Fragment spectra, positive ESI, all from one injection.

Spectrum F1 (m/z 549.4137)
549.4120 (999, precursor), 439.3769 (355), 299.2213 (218), 440.3873 (213), 355.2848 (120), 327.2533 (117), 321.2051 (109, C17H30NaO4+), 271.1928 (108, C15H27O4+), 547.4478 (90), 377.2586 (79), 461.3668 (72, C29H49O4+ loss of C2H9NaO2), 155.1457 (65), 433.3279 (55, C25H46NaO4+), 300.2179 (48), 462.3579 (47), 378.2740 (46), 81.0709 (45, C6H9+), 85.1062 (45), 211.2046 (45), 411.3544 (42), 333.1541 (41), 264.2632 (40)
Identity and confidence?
Tentative composition C31H58NaO6+. tR 6.9 min.

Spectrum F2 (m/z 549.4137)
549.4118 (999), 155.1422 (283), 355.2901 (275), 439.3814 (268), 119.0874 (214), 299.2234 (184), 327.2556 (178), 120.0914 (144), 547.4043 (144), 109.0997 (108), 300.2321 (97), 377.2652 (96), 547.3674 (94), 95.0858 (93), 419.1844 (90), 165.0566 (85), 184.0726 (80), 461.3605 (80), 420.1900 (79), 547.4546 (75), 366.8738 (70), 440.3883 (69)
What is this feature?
Tentative composition C31H58NaO6+. A better scan would help confirm this. tR 6.9 min.

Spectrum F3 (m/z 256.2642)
256.2639 (999, precursor), 88.0759 (150, C4H10NO+), 102.0921 (111, C5H12NO+), 95.0879 (63), 186.1849 (32, C11H24NO+ loss of C5H10), 191.9930 (31), 200.1968 (29), 130.1224 (29, C7H16NO+), 187.9831 (27), 100.0767 (26, C5H10NO+), 157.9767 (24), 116.1063 (22, C6H14NO+), 111.0792 (21), 111.1203 (20), 172.1719 (19), 139.1109 (18), 121.0262 (18), 151.9445 (16), 158.0353 (16), 154.1587 (15, C10H20N+), 201.0997 (15), 97.0640 (15)
What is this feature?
C16H34NO+; most likely C16H33NO as [M+H]+. No structure assigned. Likely class: Fatty Acyls. tR 6.9 min.

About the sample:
Organism: Bacteroides cellulosilyticus
MS platform: maXis
Material: bacterial culture
Time: 72 h anaerobic incubation
Medium: fecal culture medium with bile salts
Extract: methanol
Strain: Bacteroides cellulosilyticus CL02T12C19
Method: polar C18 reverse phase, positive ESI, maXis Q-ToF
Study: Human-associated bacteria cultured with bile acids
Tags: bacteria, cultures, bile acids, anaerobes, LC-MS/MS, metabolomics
